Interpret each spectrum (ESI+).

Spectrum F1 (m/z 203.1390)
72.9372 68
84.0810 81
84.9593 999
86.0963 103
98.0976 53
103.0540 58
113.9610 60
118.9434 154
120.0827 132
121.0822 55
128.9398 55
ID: Tentative composition C9H19N2O3+. Another ion of the same compound would help confirm this. Some main peaks are unassigned, so the spectrum may be mixed. Retention 1.0 min.

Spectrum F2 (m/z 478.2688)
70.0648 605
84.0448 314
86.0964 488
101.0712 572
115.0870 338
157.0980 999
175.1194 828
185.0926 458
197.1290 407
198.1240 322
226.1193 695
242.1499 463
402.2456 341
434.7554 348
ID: Fragments with one fitting formula: 115.0870 C5H11N2O+, 101.0712 C4H9N2O+, 86.0964 C5H12N+, 84.0448 C4H6NO+, 70.0648 C4H8N+. No formula scored well. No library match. Retention 3.4 min.

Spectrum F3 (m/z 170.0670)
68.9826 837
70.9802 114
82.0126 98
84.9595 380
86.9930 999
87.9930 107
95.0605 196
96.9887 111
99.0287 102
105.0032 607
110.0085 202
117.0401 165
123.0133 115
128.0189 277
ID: Precursor loses C3H6 to 128.0189. Fragments with one fitting formula: 95.0605 C5H7N2+. No formula scored well. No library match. Retention 0.2 min.

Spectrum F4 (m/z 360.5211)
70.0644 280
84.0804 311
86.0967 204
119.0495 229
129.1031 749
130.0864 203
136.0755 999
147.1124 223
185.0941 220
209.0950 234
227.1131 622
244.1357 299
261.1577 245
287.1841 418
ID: Fragments with one fitting formula: 147.1124 C6H15N2O2+, 136.0755 C8H10NO+, 130.0864 C6H12NO2+, 86.0967 C5H12N+, 84.0804 C5H10N+. No formula scored well. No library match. Retention 3.2 min.

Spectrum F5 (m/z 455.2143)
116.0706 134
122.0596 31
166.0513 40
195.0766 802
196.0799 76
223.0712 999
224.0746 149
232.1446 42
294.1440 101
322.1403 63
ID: Tentative composition C20H31N4O8+. Another ion of the same compound would help confirm this. (p = 0.51). Retention 3.2 min.
Assigned peaks: 322.1403: C15H20N3O5+ | 294.1440: C14H20N3O4+ | 232.1446: C13H18N3O+ | 223.0712: C10H11N2O4+ | 195.0766: C9H11N2O3+ | 116.0706: C5H10NO2+

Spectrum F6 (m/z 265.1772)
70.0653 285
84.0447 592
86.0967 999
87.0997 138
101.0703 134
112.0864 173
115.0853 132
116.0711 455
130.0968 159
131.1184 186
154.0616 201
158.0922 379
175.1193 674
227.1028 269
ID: Fragments with one fitting formula: 131.1184 C6H15N2O+, 116.0711 C5H10NO2+, 112.0864 C5H10N3+, 86.0967 C5H12N+, 70.0653 C4H8N+. No formula scored well. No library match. Retention 3.1 min.

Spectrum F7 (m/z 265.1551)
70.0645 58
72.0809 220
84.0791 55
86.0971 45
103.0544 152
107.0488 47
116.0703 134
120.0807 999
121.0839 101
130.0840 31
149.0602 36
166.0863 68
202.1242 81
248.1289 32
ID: Likely 2-(5-aminopentanoylamino)-3-phenylpropanoic acid, NCCCCC(=O)NC(Cc1ccccc1)C(=O)O (C14H20N2O3, [M+H]+). Likely class: Carboxylic acids and derivatives. (p = 0.72). Retention 3.4 min.
Structure candidates for C14H20N2O3 [M+H]+, most likely first: 2-(5-aminopentanoylamino)-3-phenylpropanoic acid, NCCCCC(=O)NC(Cc1ccccc1)C(=O)O (72%) | none of these (28%)
Assigned peaks: 166.0863: C9H12NO2+ | 120.0807: C8H10N+ phenylalanine immonium | 116.0703: C5H10NO2+ | 107.0488: C7H7O+ | 103.0544: C8H7+ | 86.0971: C5H12N+ | 72.0809: C4H10N+ | 70.0645: C4H8N+

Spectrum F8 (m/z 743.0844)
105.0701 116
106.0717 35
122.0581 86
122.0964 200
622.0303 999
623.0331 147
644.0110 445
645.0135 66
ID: Fragments with one fitting formula: 122.0964 C8H12N+, 105.0701 C8H9+. No formula scored well. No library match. Retention 1.5 min.

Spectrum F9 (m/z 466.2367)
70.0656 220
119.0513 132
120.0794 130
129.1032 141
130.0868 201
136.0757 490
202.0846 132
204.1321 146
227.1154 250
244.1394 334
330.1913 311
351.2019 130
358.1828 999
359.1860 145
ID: Fragments with one fitting formula: 136.0757 C8H10NO+, 130.0868 C6H12NO2+, 70.0656 C4H8N+. No formula scored well. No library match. Retention 3.5 min.

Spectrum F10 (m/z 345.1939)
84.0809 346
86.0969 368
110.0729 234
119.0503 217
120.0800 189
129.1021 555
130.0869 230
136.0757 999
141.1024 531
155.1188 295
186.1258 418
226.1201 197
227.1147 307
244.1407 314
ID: Fragments with one fitting formula: 141.1024 C7H13N2O+, 136.0757 C8H10NO+, 130.0869 C6H12NO2+, 129.1021 C6H13N2O+, 86.0969 C5H12N+, 84.0809 C5H10N+. No formula scored well. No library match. Retention 3.4 min.

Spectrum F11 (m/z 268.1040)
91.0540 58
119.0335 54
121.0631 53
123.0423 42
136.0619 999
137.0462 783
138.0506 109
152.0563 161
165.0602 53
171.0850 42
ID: Tentatively Adenosine, Nc1ncnc2c1ncn2C1OC(CO)C(O)C1O (C10H13N5O4, [M+H]+). Likely class: Purine nucleosides. (p = 0.64). Retention 1.0 min.
Structure candidates for C10H13N5O4 [M+H]+, most likely first: Adenosine, Nc1ncnc2c1ncn2C1OC(CO)C(O)C1O (64%) | 2'-Deoxyguanosine, N=c1nc(O)c2ncn(C3CC(O)C(CO)O3)c2[nH]1 (3%) | none of these (33%)
Assigned peaks: 152.0563: C5H6N5O+ | 137.0462: C5H5N4O+ | 136.0619: C5H6N5+ | 119.0335: C4H7O4+ | 91.0540: C7H7+

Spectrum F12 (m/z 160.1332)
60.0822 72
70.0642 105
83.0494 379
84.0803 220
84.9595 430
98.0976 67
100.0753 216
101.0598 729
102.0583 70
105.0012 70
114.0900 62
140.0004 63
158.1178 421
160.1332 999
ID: Ion formula C8H18NO2+; adduct and structure open. This scan alone may not settle the call. (p = 0.98). Retention 0.3 min.
Assigned peaks: 160.1332: C8H18NO2+ precursor | 101.0598: C5H9O2+ | 100.0753: C5H10NO+ | 84.0803: C5H10N+ | 83.0494: C5H7O+ | 70.0642: C4H8N+

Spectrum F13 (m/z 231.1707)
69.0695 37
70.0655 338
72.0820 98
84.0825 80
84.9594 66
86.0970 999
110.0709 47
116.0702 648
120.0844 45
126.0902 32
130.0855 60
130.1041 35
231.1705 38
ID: [M+H]+ of C11H22N2O3; a weak lead is H-Ile-Val-OH, CCC(C)C(N)C(=O)NC(C(=O)O)C(C)C or something close to it. Likely class: Carboxylic acids and derivatives. (p = 0.59). Retention 3.1 min.
Structure candidates for C11H22N2O3 [M+H]+, most likely first: H-Ile-Val-OH, CCC(C)C(N)C(=O)NC(C(=O)O)C(C)C (11%) | Leucylvaline, CC(C)CC(N)C(=O)NC(C(=O)O)C(C)C (9%) | none of these (80%)
Assigned peaks: 231.1705: C11H23N2O3+ precursor | 130.0855: C6H12NO2+ | 116.0702: C5H10NO2+ | 86.0970: C5H12N+ | 70.0655: C4H8N+

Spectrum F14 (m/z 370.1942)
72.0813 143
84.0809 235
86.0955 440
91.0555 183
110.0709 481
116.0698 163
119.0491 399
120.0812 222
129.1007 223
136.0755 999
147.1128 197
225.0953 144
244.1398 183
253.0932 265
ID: Fragments with one fitting formula: 147.1128 C6H15N2O2+, 136.0755 C8H10NO+, 120.0812 C8H10N+, 110.0709 C5H8N3+, 84.0809 C5H10N+, 72.0813 C4H10N+. No formula scored well. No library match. Retention 3.4 min.

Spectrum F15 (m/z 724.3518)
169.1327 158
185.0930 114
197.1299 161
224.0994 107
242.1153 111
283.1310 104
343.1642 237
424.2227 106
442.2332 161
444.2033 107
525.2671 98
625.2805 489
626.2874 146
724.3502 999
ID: Likely formula C32H49N7O12 ([M+H]+, ion C32H50N7O12+). This scan alone may not settle the call. (p = 0.78). Retention 3.3 min.
Structure candidates for C32H49N7O12 [M+H]+, most likely first: CC(C)C(N)C(=O)N1CCCC1C(=O)NC(CO)C(=O)NCC(=O)NC(C(=O)NC(C(=O)NC(Cc1ccc(O)cc1)C(=O)O)C(C)O)C(C)O (in silico) (14%) | none of these (86%)
Assigned peaks: 724.3502: C32H50N7O12+ precursor | 442.2332: C24H32N3O5+ | 424.2227: C24H30N3O4+ | 283.1310: C14H15N6O+ | 242.1153: C11H12N7+ | 224.0994: C5H14N5O5+ | 185.0930: C8H13N2O3+

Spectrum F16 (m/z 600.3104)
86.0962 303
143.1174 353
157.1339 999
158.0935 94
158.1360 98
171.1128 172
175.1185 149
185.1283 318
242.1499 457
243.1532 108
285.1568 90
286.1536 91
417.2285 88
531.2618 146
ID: Fragments with one fitting formula: 171.1128 C8H15N2O2+, 157.1339 C8H17N2O+, 86.0962 C5H12N+. No formula scored well. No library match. Retention 3.3 min.

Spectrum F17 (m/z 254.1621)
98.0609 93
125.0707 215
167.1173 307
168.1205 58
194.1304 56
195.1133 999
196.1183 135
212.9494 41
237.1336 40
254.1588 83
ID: [M+H]+ of C11H19N5O2; a weak lead is Verpacamide A, NC(N)=NCCCC1NC(=O)C2CCCN2C1=O or something close to it. Likely class: Carboxylic acids and derivatives. (p = 0.58). Retention 1.8 min.
Structure candidates for C11H19N5O2 [M+H]+, most likely first: Verpacamide A, NC(N)=NCCCC1NC(=O)C2CCCN2C1=O (58%) | none of these (42%)
Assigned peaks: 254.1588: C11H20N5O2+ precursor | 195.1133: C10H15N2O2+ | 167.1173: C9H15N2O+ | 125.0707: C6H9N2O+ | 98.0609: C5H8NO+

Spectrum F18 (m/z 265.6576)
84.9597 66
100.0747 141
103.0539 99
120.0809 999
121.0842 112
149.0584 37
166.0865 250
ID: No formula scored well. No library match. Retention 1.2 min.

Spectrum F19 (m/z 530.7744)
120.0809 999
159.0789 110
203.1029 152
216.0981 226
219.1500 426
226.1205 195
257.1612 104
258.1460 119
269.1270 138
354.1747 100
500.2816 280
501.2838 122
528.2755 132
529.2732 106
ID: Fragments with one fitting formula: 120.0809 C8H10N+. No formula scored well. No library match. Retention 3.2 min.

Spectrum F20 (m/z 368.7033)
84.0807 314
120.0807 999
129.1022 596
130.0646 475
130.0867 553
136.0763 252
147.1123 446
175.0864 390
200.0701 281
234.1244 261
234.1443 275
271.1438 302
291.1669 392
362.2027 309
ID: Fragments with one fitting formula: 147.1123 C6H15N2O2+, 136.0763 C8H10NO+, 130.0867 C6H12NO2+, 130.0646 C9H8N+, 129.1022 C6H13N2O+, 120.0807 C8H10N+, 84.0807 C5H10N+. No formula scored well. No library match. Retention 3.4 min.

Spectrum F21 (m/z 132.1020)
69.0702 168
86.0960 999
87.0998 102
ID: [M+H]+ of C6H13NO2; probably Isoleucine, CCC(C)C(N)C(=O)O or a near isomer. Likely class: Carboxylic acids and derivatives. (p = 0.83). Retention 0.5 min.
Structure candidates for C6H13NO2 [M+H]+, most likely first: Isoleucine, CCC(C)C(N)C(=O)O (83%) | none of these (17%)
Assigned peaks: 86.0960: C5H12N+ | 69.0702: C5H9+

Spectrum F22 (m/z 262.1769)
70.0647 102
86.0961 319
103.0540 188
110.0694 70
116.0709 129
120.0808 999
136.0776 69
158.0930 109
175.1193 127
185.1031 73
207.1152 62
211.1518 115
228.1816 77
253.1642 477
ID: Fragments with one fitting formula: 116.0709 C5H10NO2+, 86.0961 C5H12N+, 70.0647 C4H8N+. No formula scored well. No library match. Retention 3.3 min.

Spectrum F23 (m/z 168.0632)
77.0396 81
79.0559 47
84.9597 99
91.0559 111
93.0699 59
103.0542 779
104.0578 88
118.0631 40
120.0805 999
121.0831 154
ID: No formula scored well. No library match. Retention 1.0 min.

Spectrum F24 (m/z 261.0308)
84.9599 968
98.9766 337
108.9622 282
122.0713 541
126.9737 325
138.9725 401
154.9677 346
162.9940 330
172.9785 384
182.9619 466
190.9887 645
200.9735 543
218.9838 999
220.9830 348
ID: Likely inorganic or metal-containing ion. (p = 0.80). Retention 0.2 min.

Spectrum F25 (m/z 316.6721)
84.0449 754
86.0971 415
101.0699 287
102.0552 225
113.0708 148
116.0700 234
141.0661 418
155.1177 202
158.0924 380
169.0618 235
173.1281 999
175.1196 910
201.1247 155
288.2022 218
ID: Fragments with one fitting formula: 113.0708 C5H9N2O+, 102.0552 C4H8NO2+, 86.0971 C5H12N+, 84.0449 C4H6NO+. No formula scored well. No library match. Retention 3.0 min.

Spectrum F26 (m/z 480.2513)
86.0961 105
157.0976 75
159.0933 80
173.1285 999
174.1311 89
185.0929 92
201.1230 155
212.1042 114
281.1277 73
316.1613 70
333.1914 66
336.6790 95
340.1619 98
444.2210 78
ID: Fragments with one fitting formula: 173.1285 C8H17N2O2+, 157.0976 C7H13N2O2+, 86.0961 C5H12N+. No formula scored well. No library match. Retention 3.5 min.

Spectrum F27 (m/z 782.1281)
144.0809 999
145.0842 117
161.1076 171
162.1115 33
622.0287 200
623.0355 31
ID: Fragments with one fitting formula: 161.1076 C10H13N2+, 144.0809 C10H10N+. No formula scored well. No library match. Retention 3.1 min.

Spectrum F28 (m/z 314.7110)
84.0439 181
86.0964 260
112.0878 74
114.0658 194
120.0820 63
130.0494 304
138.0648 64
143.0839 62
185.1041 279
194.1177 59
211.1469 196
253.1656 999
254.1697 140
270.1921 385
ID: Fragments with one fitting formula: 114.0658 C4H8N3O+, 86.0964 C5H12N+, 84.0439 C4H6NO+. No formula scored well. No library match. Retention 3.5 min.

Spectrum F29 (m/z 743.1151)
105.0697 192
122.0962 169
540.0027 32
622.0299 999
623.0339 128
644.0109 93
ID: Fragments with one fitting formula: 122.0962 C8H12N+, 105.0697 C8H9+. No formula scored well. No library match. Retention 1.6 min.

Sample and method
Sample origin: Acinonyx jubatus
Acquired on: maXis
Preparation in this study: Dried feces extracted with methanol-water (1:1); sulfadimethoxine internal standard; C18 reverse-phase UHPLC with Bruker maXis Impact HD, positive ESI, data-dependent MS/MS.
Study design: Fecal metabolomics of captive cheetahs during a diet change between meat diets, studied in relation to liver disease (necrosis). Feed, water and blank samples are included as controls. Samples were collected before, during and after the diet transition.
Health: healthy
Time: DAY 12
Method: C18 positive ESI maXis
Material: feces
Treatment: diet change to new meat diet
Dataset: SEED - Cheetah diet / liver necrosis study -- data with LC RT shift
